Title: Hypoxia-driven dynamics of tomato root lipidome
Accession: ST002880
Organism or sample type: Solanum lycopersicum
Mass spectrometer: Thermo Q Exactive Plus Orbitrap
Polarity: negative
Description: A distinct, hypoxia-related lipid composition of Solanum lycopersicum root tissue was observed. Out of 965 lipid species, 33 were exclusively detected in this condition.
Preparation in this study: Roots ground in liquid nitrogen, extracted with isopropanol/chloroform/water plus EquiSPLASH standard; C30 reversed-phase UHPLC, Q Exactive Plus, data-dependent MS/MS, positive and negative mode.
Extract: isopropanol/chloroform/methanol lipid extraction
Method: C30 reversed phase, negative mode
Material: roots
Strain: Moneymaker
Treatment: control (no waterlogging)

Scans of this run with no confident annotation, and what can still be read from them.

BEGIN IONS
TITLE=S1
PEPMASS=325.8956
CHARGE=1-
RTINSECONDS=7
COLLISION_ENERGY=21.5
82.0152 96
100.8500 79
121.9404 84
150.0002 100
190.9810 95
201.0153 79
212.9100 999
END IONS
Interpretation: Likely inorganic or metal-containing ion.

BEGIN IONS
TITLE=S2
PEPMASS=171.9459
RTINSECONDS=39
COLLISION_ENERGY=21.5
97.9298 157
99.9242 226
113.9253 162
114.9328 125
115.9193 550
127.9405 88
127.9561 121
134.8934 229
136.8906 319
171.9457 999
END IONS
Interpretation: Likely inorganic or metal-containing ion. The spectrum may be mixed.

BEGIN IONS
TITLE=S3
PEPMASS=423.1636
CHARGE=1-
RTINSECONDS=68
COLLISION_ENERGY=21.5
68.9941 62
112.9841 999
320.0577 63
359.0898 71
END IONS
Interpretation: Ion formula probably C19H26F3O7-. This ion alone may not settle the call.

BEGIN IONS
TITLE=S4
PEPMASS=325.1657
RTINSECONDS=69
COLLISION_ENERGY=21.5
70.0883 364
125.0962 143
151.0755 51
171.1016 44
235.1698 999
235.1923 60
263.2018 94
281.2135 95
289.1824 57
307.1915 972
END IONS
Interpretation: Ion formula probably C17H25O6-. This ion alone may not settle the call. The spectrum may be mixed.

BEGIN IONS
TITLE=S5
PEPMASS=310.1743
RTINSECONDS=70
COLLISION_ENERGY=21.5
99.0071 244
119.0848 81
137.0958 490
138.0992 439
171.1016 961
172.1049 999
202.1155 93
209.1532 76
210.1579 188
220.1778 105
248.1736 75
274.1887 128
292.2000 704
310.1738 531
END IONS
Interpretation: Ion formula probably C17H25O5-. What was isolated is the M+1 isotope of that ion. The spectrum may be mixed.

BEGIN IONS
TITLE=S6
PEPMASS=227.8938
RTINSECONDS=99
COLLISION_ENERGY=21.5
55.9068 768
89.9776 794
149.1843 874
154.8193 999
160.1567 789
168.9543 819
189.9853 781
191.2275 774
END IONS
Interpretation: Likely inorganic or metal-containing ion.

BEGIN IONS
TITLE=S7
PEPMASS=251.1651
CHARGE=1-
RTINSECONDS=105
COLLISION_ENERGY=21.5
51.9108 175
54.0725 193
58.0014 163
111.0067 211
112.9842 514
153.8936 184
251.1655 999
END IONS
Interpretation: Ion formula probably C15H23O3-. This ion alone may not settle the call. Some main peaks are unassigned, so the spectrum may be mixed.

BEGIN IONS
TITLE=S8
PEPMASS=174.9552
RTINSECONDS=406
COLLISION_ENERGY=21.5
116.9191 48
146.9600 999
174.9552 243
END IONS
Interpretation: Likely inorganic or metal-containing ion.

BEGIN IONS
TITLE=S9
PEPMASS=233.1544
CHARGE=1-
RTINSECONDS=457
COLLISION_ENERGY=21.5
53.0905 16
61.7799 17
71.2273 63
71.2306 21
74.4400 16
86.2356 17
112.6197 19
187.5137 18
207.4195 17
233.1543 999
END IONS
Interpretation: Ion formula probably C15H21O2-. This ion alone may not settle the call.

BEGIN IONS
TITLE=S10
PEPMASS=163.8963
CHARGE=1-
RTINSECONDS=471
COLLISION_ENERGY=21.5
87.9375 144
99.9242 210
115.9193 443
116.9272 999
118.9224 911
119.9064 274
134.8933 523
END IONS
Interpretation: Likely inorganic or metal-containing ion.

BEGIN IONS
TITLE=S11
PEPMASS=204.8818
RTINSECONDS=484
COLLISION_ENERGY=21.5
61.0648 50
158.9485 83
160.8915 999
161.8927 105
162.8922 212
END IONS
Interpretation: Likely inorganic or metal-containing ion.

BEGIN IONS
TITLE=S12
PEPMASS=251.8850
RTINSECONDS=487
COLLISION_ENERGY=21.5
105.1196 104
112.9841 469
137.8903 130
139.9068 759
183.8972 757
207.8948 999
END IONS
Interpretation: Likely inorganic or metal-containing ion.

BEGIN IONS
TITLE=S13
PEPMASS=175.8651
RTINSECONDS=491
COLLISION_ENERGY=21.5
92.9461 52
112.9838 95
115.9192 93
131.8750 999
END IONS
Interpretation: Likely inorganic or metal-containing ion.

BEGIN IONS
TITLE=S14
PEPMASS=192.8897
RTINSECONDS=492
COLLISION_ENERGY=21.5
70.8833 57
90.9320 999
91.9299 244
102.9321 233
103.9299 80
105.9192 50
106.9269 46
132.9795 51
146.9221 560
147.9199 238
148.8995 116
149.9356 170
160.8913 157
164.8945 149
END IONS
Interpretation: Likely inorganic or metal-containing ion. The spectrum may be mixed.

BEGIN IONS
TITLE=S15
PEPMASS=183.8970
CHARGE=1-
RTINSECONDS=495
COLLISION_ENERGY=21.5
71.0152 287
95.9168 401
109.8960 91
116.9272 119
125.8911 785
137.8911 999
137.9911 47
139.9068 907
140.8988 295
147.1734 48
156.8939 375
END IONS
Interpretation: Likely inorganic or metal-containing ion.

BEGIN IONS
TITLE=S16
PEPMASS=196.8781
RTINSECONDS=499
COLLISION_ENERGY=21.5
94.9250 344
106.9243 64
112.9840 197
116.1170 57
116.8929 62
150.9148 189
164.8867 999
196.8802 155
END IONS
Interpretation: Likely inorganic or metal-containing ion.

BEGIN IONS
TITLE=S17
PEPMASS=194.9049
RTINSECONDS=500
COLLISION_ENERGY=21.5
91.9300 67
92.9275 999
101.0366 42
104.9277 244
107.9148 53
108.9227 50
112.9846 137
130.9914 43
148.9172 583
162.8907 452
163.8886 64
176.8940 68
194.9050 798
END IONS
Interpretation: Likely inorganic or metal-containing ion. The spectrum may be mixed.

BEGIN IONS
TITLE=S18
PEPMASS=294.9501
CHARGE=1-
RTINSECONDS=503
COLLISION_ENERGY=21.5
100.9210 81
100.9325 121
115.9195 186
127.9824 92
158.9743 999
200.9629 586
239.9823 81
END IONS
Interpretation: Likely inorganic or metal-containing ion.

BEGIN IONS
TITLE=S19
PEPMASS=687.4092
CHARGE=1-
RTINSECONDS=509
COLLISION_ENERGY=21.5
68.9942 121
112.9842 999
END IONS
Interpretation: Ion formula probably C37H60NaO10-. This ion alone may not settle the call.

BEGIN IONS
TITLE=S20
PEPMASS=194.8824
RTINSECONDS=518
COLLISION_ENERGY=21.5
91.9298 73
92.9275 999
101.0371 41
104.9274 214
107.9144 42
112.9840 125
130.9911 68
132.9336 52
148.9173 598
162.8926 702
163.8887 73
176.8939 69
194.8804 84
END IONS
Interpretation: Likely inorganic or metal-containing ion. The spectrum may be mixed.

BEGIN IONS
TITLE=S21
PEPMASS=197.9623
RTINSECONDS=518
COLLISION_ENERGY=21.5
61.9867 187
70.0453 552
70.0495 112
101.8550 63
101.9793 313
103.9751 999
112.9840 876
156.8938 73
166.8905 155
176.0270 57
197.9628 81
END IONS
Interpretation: Likely inorganic or metal-containing ion.

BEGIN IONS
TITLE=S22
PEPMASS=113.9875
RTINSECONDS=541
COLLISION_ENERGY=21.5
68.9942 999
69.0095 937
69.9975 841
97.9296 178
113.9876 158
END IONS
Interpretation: Mass differences fit CO2 to 69.9975. The spectrum may be mixed.

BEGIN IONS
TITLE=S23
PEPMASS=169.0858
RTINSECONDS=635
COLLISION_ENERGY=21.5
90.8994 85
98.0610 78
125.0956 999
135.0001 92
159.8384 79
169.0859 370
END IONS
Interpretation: Mass differences fit CO2 to 125.0956.

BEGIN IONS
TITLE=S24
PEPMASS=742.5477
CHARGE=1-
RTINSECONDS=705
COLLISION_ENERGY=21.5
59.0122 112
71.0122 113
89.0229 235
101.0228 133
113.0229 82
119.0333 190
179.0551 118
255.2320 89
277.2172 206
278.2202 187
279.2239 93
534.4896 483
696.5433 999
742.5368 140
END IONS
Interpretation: The ion is C41H76NO10-.

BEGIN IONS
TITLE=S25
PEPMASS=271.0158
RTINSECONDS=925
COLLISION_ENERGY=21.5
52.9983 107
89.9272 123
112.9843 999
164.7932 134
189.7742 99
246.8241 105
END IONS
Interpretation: Likely inorganic or metal-containing ion.

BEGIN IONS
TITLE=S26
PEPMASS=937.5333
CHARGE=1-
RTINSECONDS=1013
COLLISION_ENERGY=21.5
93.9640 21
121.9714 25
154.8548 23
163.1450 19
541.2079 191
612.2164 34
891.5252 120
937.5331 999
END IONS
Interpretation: Mass differences fit CH2O2 to 891.5252.

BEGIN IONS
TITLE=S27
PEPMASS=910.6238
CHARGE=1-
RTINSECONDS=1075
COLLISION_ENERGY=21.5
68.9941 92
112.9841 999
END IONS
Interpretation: Ion formula probably C48H89NNaO13-. This ion alone may not settle the call. Some main peaks are unassigned, so the spectrum may be mixed.

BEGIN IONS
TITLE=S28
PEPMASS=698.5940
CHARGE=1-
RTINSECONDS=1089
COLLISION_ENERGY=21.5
70.6176 260
72.5114 64
358.2072 48
652.5876 999 C40H78NO5-
END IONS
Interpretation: Ion formula probably C41H80NO7-. Class: Sphingolipids.

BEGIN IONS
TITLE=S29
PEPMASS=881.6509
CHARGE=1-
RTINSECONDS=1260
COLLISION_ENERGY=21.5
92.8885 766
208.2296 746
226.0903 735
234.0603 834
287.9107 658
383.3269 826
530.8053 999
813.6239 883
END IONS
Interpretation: Ion formula probably C54H89O9-. A better scan would help confirm this. Some main peaks are unassigned, so the spectrum may be mixed.
